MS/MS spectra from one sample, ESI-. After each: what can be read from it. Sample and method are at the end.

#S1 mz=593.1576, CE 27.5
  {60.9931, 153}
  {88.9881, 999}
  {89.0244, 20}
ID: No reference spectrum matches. Ranked ion formulas (unconfirmed): C20H33O20- (score 0.65, explains 100%); C31H30O10P- (score 0.26, explains 100%). Assuming C20H33O20-: fragment formulas: 88.9881 C2HO4-, 60.9931 CHO3-.

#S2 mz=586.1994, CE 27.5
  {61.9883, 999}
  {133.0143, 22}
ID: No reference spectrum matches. Ranked ion formulas (unconfirmed): C22H36NO17- (score 0.85, explains 100%).

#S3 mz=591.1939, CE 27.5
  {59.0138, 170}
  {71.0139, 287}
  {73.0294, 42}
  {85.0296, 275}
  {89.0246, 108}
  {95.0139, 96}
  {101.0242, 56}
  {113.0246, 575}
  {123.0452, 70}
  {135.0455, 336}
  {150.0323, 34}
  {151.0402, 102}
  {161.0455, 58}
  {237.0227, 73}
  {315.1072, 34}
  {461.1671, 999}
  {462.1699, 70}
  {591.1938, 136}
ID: Ion C25H35O16-, likely [M-H]- of C25H36O16; structure open.
Assigned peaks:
- 591.1938: C25H35O16- precursor
- 461.1671: C20H29O12-
- 161.0455: C6H9O5-
- 151.0402: C8H7O3-
- 135.0455: C8H7O2-
- 123.0452: C7H7O2-
- 113.0246: C5H5O3-
- 101.0242: C4H5O3-
- 95.0139: C5H3O2-
- 89.0246: C3H5O3-
- 85.0296: C4H5O2-
- 73.0294: C3H5O2-
- 71.0139: C3H3O2-
- 59.0138: C2H3O2-

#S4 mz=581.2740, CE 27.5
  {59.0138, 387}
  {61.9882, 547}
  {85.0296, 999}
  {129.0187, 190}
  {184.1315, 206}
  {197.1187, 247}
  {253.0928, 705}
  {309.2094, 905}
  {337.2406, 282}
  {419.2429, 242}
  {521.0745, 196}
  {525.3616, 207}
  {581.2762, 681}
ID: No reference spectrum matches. No formula scored well. Fragments with one fitting formula: 85.0296 C4H5O2-, 59.0138 C2H3O2-.

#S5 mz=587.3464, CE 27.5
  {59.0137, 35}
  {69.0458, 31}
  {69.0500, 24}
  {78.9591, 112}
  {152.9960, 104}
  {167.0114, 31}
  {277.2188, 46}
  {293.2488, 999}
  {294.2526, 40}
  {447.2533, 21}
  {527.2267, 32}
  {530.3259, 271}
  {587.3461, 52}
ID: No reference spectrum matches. Ranked ion formulas (unconfirmed): C29H52N2O8P- (score 0.09, explains 80%).

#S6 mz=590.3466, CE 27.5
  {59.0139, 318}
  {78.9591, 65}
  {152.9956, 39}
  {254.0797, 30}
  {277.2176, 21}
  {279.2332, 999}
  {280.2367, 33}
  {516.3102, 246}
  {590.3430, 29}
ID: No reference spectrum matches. Ranked ion formulas (unconfirmed): C29H53NO9P- (score 0.89, explains 91%). The first would be C29H54NO9P as [M-H]-. Assuming C29H53NO9P-: main product ions: 516.3102 C26H47NO7P-, 279.2332 C18H31O2-, 78.9591 O3P-, 59.0139 C2H3O2-.

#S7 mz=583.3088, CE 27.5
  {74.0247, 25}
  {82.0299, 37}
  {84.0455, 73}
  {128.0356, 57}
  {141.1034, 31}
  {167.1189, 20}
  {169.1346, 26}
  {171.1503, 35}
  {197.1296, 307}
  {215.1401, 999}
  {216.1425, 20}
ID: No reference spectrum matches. Ranked ion formulas (unconfirmed): C25H47N2O13- (score 0.66, explains 93%). Assuming C25H47N2O13-: assigned ions: 215.1401 C10H19N2O3-, 197.1296 C10H17N2O2-, 128.0356 C5H6NO3-, 84.0455 C4H6NO-.

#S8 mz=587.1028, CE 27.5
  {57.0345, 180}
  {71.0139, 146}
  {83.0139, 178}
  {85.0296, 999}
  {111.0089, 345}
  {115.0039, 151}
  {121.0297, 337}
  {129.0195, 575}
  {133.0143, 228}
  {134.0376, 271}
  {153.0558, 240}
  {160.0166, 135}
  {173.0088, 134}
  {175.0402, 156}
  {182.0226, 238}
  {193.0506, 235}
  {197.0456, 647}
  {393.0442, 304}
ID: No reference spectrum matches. No formula scored well. Fragments with one fitting formula: 153.0558 C8H9O3-, 129.0195 C5H5O4-, 115.0039 C4H3O4-, 111.0089 C5H3O3-, 85.0296 C4H5O2-, 83.0139 C4H3O2-, 71.0139 C3H3O2-, 57.0345 C3H5O-.

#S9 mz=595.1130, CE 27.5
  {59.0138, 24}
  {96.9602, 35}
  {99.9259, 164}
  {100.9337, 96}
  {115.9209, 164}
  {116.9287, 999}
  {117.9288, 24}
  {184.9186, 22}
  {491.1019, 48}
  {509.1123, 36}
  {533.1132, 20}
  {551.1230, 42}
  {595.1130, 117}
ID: Reads as inorganic or metal-containing ion.

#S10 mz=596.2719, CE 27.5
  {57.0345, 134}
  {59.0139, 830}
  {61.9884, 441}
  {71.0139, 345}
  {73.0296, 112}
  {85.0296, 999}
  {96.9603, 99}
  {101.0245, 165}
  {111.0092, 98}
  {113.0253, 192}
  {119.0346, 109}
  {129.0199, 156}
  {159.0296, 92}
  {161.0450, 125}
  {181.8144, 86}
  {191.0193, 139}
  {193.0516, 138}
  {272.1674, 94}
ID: Ion formula probably C29H42NO12-.
Assigned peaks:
- 193.0516: C10H9O4-
- 191.0193: C6H7O7-
- 161.0450: C6H9O5-
- 159.0296: C6H7O5-
- 129.0199: C5H5O4-
- 119.0346: C4H7O4-
- 113.0253: C5H5O3-
- 111.0092: C5H3O3-
- 101.0245: C4H5O3-
- 85.0296: C4H5O2-
- 73.0296: C3H5O2-
- 71.0139: C3H3O2-
- 59.0139: C2H3O2-
- 57.0345: C3H5O-

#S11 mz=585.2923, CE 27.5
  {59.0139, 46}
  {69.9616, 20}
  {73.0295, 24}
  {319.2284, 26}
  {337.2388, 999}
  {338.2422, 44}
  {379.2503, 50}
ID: Ion formula probably C29H45O12-.
Assigned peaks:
- 379.2503: C22H35O5-
- 337.2388: C20H33O4-
- 59.0139: C2H3O2-

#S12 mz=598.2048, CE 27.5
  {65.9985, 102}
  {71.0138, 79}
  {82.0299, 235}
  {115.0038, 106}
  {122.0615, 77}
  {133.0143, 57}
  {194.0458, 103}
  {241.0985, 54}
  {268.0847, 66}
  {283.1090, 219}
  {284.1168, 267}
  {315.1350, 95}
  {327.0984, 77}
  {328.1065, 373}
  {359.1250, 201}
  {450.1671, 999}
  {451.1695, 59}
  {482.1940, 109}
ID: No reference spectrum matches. Ranked ion formulas (unconfirmed): C29H32N3O11- (score 0.43, explains 93%). Fragments with one fitting formula: 122.0615 C7H8NO-, 115.0038 C4H3O4-, 82.0299 C4H4NO-, 71.0138 C3H3O2-.

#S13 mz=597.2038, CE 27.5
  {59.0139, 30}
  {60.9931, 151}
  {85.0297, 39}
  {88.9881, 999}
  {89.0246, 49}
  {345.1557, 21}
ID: Ion formula probably C24H37O17-.
Assigned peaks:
- 89.0246: C3H5O3-
- 88.9881: C2HO4-
- 60.9931: CHO3-

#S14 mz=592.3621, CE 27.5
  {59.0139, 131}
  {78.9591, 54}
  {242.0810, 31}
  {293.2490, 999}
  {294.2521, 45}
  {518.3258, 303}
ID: Ion C29H55NO9P-, likely [M+CH3COO]- of C27H52NO7P; structure open. Class: Glycerophospholipids.
Assigned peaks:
- 518.3258: C26H49NO7P-
- 293.2490: C19H33O2-
- 78.9591: O3P-
- 59.0139: C2H3O2-

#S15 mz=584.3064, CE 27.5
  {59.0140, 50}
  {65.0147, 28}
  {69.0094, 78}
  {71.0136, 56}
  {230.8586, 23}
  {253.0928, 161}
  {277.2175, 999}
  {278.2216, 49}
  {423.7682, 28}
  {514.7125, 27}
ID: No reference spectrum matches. No formula scored well. Fragments with one fitting formula: 71.0136 C3H3O2-, 69.0094 C2HN2O-.

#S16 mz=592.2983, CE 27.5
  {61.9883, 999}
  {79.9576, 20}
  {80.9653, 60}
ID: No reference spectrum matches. Ranked ion formulas (unconfirmed): C28H50NO8S2- (score 0.34, explains 94%).

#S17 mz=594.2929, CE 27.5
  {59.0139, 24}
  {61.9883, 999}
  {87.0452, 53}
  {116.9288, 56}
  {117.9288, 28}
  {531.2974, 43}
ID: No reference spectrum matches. Ranked ion formulas (unconfirmed): C30H44NO11- (score 0.74, explains 61%). Fragments with one fitting formula: 87.0452 C4H7O2-.

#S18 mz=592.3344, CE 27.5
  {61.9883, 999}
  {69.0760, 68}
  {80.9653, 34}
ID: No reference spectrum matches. Ranked ion formulas (unconfirmed): C28H50NO12- (score 0.63, explains 52%).

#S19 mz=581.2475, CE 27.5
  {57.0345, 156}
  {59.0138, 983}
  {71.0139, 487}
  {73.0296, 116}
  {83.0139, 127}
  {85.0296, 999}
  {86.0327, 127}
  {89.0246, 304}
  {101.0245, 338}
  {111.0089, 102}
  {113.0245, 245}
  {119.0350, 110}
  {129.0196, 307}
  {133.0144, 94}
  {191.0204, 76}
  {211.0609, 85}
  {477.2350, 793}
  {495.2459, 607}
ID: Ion C25H41O15-, likely [M-H]- of C25H42O15; structure open.
Assigned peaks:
- 495.2459: C22H39O12-
- 477.2350: C22H37O11-
- 211.0609: C10H11O5-
- 191.0204: C6H7O7-
- 133.0144: C4H5O5-
- 129.0196: C5H5O4-
- 119.0350: C4H7O4-
- 113.0245: C5H5O3-
- 111.0089: C5H3O3-
- 101.0245: C4H5O3-
- 89.0246: C3H5O3-
- 85.0296: C4H5O2-
- 83.0139: C4H3O2-
- 73.0296: C3H5O2-
- 71.0139: C3H3O2-
- 59.0138: C2H3O2-
- 57.0345: C3H5O-

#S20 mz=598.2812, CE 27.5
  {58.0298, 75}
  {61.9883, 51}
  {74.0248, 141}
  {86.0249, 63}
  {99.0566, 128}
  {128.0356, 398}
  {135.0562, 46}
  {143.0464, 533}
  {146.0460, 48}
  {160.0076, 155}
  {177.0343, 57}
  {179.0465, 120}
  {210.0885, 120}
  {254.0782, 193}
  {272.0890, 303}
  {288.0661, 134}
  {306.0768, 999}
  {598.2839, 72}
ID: Ion C28H44N3O9S-, likely [M-H]- of C28H45N3O9S; structure open. Class: Carboxylic acids and derivatives.
Assigned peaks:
- 598.2839: C28H44N3O9S- precursor
- 272.0890: C10H14N3O6-
- 254.0782: C10H12N3O5-
- 210.0885: C9H12N3O3-
- 179.0465: C8H7N2O3-
- 160.0076: C5H6NO3S-
- 146.0460: C5H8NO4-
- 143.0464: C5H7N2O3-
- 135.0562: C7H7N2O-
- 128.0356: C5H6NO3-
- 99.0566: C4H7N2O-
- 86.0249: C3H4NO2-
- 74.0248: C2H4NO2-
- 58.0298: C2H4NO-

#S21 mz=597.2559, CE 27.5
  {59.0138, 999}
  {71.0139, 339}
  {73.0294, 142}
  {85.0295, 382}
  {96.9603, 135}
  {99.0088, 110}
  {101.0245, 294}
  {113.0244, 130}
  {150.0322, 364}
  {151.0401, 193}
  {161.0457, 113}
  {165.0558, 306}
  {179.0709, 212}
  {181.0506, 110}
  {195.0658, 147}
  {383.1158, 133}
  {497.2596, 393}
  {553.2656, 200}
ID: Ion formula probably C29H41O13-.
Assigned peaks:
- 553.2656: C28H41O11-
- 195.0658: C10H11O4-
- 181.0506: C9H9O4-
- 179.0709: C10H11O3-
- 165.0558: C9H9O3-
- 161.0457: C6H9O5-
- 151.0401: C8H7O3-
- 150.0322: C8H6O3-•
- 113.0244: C5H5O3-
- 101.0245: C4H5O3-
- 99.0088: C4H3O3-
- 85.0295: C4H5O2-
- 73.0294: C3H5O2-
- 71.0139: C3H3O2-
- 59.0138: C2H3O2-

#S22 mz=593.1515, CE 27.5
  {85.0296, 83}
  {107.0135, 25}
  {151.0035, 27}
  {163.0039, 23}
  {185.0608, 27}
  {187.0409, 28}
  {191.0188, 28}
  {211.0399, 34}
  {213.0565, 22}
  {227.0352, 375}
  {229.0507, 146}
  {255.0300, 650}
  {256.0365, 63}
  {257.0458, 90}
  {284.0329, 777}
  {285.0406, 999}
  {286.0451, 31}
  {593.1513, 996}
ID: [M-H]- of C27H30O15; a weak lead is kaempferol-3-O-rutinoside, CC1OC(OCC2OC(Oc3c(-c4ccc(O)cc4)oc4cc(O)cc(O)c4c3=O)C(O)C(O)C2O)C(O)C(O)C1O or something close to it. Class: Flavonoids.
Assigned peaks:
- 593.1513: C27H29O15- precursor
- 285.0406: C15H9O6-
- 284.0329: C15H8O6-•
- 257.0458: C14H9O5-
- 229.0507: C13H9O4-
- 227.0352: C13H7O4-
- 85.0296: C4H5O2-
Structure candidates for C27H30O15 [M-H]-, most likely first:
- 67% kaempferol-3-O-rutinoside, CC1OC(OCC2OC(Oc3c(-c4ccc(O)cc4)oc4cc(O)cc(O)c4c3=O)C(O)C(O)C2O)C(O)C(O)C1O
- 3% Kaempferol-3-O-glucoside-3''-rhamnoside, CC1OC(OC2C(O)C(CO)OC(Oc3c(-c4ccc(O)cc4)oc4cc(O)cc(O)c4c3=O)C2O)C(O)C(O)C1O
- 3% Kaempferol-7-O-neohesperidoside, CC1OC(OC2C(Oc3c(-c4ccc(O)cc4)oc4cc(O)cc(O)c4c3=O)OC(CO)C(O)C2O)C(O)C(O)C1O
- 27% not listed

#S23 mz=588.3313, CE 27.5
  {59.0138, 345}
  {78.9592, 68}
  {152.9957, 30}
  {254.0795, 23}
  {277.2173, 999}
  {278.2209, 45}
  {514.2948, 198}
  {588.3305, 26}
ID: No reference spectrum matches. Ranked ion formulas (unconfirmed): C29H51NO9P- (score 0.81, explains 90%). The first would be C29H52NO9P as [M-H]-. Assuming C29H51NO9P-: main product ions: 514.2948 C26H45NO7P-, 277.2173 C18H29O2-, 78.9592 O3P-, 59.0138 C2H3O2-.

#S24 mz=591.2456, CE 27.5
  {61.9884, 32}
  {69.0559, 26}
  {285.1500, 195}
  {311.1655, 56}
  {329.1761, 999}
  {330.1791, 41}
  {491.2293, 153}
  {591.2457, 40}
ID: Ion formula probably C30H39O12-.
Assigned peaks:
- 591.2457: C30H39O12- precursor
- 491.2293: C26H35O9-
- 329.1761: C20H25O4-
- 311.1655: C20H23O3-
- 285.1500: C18H21O3-

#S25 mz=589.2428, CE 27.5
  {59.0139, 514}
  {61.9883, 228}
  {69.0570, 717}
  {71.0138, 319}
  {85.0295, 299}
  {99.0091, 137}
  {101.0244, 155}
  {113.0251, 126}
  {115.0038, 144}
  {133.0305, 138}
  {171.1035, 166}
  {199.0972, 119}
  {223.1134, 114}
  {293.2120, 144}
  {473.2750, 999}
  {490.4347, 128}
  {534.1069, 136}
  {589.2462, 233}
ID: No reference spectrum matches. No formula scored well. Fragments with one fitting formula: 171.1035 C9H15O3-, 115.0038 C4H3O4-, 113.0251 C5H5O3-, 101.0244 C4H5O3-, 99.0091 C4H3O3-, 85.0295 C4H5O2-, 71.0138 C3H3O2-, 59.0139 C2H3O2-.

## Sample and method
Organism listed for the study: Leonurus japonicus
Mass spectrometer: Q Exactive
Data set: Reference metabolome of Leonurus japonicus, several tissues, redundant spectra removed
